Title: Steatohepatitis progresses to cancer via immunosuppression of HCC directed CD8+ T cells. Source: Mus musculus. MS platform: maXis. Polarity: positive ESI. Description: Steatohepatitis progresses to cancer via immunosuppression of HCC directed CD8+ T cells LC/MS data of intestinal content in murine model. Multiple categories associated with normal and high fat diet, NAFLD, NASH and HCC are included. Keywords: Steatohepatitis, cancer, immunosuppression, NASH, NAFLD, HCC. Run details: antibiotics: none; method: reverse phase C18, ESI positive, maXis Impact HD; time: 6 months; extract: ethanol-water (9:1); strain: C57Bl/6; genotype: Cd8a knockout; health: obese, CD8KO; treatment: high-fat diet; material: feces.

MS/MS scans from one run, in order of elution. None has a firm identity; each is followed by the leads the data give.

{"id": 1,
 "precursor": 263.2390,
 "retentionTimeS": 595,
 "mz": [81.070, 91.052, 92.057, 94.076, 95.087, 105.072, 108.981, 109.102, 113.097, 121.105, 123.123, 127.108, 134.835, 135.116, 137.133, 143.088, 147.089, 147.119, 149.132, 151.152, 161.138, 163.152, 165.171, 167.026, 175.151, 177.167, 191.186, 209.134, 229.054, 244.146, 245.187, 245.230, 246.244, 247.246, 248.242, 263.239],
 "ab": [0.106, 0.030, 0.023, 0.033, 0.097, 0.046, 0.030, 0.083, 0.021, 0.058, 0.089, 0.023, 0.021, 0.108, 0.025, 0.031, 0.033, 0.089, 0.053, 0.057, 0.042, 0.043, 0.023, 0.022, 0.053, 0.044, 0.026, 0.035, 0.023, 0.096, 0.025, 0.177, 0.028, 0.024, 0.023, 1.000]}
Losses from the precursor: H2O to 245.230. Ion formula probably C18H31O+.

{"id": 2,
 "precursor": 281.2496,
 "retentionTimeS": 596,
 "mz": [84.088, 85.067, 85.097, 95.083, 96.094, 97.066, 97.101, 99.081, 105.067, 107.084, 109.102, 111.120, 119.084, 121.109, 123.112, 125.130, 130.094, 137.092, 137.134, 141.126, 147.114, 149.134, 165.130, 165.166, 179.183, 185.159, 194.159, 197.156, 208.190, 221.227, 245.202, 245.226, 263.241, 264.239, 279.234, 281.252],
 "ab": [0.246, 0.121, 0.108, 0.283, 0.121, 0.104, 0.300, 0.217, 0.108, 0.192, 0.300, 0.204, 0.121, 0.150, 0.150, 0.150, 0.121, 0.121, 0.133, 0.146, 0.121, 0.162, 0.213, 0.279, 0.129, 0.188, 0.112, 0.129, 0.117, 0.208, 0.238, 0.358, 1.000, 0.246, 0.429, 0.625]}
Losses from the precursor: H2O to 263.241, C2H4O2 to 221.227. Composition C18H33O2+; not identified further.

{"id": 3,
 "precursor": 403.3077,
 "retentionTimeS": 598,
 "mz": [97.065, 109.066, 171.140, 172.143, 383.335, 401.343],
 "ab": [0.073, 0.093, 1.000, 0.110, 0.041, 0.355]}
[M+H]+ of C22H42O6; best candidate, uncertain: Triethylene glycol bis(2-ethylhexanoate), CCCCC(CC)C(=O)OCCOCCOCCOC(=O)C(CC)CCCC. (p = 0.65).
Possible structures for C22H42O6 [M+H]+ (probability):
Triethylene glycol bis(2-ethylhexanoate), CCCCC(CC)C(=O)OCCOCCOCCOC(=O)C(CC)CCCC 65%
something else 35%

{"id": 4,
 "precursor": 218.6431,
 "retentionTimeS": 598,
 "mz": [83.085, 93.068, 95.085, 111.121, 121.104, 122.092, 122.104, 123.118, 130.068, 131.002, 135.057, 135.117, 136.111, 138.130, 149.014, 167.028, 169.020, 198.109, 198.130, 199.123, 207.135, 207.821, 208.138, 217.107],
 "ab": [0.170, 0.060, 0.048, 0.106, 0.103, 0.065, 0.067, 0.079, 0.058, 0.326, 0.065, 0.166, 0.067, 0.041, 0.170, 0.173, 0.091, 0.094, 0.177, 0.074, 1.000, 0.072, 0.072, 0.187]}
No formula scored well. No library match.

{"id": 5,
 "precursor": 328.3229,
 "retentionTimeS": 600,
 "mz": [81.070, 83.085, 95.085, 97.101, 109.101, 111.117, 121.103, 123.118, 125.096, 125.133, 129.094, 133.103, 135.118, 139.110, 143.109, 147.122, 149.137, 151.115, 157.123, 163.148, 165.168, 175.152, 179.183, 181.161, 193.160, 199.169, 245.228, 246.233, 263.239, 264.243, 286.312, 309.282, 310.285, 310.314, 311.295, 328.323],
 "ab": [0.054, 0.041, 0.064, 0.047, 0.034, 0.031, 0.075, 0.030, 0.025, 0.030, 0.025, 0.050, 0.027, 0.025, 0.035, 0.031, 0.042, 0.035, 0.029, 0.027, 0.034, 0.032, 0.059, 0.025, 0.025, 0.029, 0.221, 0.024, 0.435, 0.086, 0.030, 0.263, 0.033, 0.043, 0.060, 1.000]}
Losses from the precursor: NH3 to 311.295. Composition C20H42NO2+; not identified further.

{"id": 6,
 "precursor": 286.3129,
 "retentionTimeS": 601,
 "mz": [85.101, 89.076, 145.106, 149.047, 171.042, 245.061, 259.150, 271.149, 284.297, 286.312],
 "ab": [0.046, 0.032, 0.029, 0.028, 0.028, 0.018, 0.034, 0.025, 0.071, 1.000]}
Ion formula probably C18H40NO+. A better scan would help confirm this.

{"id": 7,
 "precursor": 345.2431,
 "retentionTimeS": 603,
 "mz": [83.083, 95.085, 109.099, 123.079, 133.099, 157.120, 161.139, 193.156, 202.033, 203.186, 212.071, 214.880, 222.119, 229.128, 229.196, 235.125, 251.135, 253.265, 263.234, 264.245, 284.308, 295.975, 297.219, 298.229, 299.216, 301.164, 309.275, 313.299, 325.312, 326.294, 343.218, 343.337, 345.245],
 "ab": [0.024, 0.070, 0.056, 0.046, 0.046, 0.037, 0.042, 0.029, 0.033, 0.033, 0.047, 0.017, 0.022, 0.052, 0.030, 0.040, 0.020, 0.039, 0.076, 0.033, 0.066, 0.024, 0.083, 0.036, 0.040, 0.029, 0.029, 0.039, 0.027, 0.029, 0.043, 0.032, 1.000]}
Ion formula probably C22H33O3+. A better scan would help confirm this.

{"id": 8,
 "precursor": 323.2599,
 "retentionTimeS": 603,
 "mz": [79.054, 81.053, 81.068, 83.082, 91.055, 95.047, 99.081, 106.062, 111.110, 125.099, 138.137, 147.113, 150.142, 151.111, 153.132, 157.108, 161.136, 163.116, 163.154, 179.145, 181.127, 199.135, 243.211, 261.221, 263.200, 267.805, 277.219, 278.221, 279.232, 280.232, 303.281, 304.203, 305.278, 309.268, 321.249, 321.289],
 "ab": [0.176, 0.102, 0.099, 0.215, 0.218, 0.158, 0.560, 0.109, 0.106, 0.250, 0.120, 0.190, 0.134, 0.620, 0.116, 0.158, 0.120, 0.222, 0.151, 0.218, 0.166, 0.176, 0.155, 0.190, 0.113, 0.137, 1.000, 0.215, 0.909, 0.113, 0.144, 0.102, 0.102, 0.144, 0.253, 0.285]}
Losses from the precursor: C2H6O to 277.219. Ion formula probably C20H35O3+.

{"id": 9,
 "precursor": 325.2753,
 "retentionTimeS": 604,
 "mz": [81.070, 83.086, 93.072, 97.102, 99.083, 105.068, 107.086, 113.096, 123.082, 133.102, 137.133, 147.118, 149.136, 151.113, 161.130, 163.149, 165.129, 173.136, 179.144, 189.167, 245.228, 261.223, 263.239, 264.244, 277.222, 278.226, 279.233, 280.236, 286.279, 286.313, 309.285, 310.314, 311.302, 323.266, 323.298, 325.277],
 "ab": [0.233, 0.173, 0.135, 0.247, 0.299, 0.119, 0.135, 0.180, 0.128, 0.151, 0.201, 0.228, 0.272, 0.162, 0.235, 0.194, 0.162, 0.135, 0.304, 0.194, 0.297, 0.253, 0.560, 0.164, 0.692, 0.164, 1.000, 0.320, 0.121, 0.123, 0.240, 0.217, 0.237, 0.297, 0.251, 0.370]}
Losses from the precursor: C2H6O to 279.233. Ion formula probably C20H37O3+. (p = 0.84).
Possible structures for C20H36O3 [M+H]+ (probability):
ethyl (9Z,12Z)-octadeca-9,12-dieneperoxoate, CCCCCC=CCC=CCCCCCCCC(=O)OOCC 18%
methoxymethyl (9Z,12Z)-octadeca-9,12-dienoate, CCCCCC=CCC=CCCCCCCCC(=O)OCOC 5%
1-hydroxyethyl (9Z,12Z)-octadeca-9,12-dienoate, CCCCCC=CCC=CCCCCCCCC(=O)OC(C)O 3%
something else 74%

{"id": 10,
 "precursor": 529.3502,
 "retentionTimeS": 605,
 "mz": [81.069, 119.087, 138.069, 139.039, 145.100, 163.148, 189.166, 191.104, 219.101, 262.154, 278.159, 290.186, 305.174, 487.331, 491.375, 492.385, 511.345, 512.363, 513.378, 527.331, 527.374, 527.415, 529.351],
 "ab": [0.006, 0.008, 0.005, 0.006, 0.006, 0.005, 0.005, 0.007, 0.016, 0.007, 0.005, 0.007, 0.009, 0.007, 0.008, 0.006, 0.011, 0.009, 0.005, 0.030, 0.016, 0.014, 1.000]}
Ion formula probably C30H50NaO6+. A better scan would help confirm this. (p = 0.80)

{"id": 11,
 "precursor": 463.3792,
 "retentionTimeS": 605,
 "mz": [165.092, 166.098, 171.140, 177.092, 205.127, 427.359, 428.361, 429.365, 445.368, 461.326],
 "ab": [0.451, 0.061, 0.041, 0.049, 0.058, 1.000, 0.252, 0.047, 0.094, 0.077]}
Losses from the precursor: 2 H2O to 427.359. Tentatively Cc1c(C)c2c(c(C)c1O)CCC(C)(CCCC(C)CCCC(C)(O)CCCC(C)(C)O)O2 or a related isomer (C29H50O4, [M+H]+). Likely class: Prenol lipids. (p = 0.51).
Possible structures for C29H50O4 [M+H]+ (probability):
Cc1c(C)c2c(c(C)c1O)CCC(C)(CCCC(C)CCCC(C)(O)CCCC(C)(C)O)O2 37%
CC1=C(C)C(=O)C(CCC(C)(O)CCCC(C)CCCC(C)CCCC(C)(C)O)=C(C)C1=O 10%
Cc1c(C)c2c(c(C)c1O)CCC(C)(CCCC(C)CC(O)CC(C)CCCC(C)(C)O)O2 9%
Cc1c(C)c2c(c(C)c1O)CC(O)C(C)(CCCC(C)CCCC(C)CCCC(C)CO)O2 (in silico) 4%
something else 40%

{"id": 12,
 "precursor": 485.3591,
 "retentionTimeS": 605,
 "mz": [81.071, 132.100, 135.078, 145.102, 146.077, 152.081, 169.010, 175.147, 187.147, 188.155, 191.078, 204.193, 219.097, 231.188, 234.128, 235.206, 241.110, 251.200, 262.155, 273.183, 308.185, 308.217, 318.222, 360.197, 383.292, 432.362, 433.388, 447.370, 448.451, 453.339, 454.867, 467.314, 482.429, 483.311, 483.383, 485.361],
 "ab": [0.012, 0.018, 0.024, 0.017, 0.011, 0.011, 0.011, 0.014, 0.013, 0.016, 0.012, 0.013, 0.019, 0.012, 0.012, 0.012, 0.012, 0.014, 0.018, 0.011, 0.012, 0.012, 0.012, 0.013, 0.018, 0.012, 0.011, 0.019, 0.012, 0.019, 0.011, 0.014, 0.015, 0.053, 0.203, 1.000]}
Ion formula probably C31H49O4+. A better scan would help confirm this.

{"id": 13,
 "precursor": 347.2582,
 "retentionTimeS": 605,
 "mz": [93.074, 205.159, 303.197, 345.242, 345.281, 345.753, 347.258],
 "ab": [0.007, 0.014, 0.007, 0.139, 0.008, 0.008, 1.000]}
Ion formula probably C20H36NaO3+. A better scan would help confirm this.

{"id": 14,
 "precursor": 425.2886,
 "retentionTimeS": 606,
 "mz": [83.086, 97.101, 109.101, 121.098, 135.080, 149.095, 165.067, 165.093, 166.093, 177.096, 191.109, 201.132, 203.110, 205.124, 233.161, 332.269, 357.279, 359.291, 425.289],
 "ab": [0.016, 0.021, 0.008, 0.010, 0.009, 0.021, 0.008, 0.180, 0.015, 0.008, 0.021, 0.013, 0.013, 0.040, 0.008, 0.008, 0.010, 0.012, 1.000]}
By mass alone: 97.101 C7H13+, 83.086 C6H11+. No formula scored well. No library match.

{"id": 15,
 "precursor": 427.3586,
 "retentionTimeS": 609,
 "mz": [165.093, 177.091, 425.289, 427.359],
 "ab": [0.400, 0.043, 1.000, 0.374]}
Ion formula probably C29H47O2+.
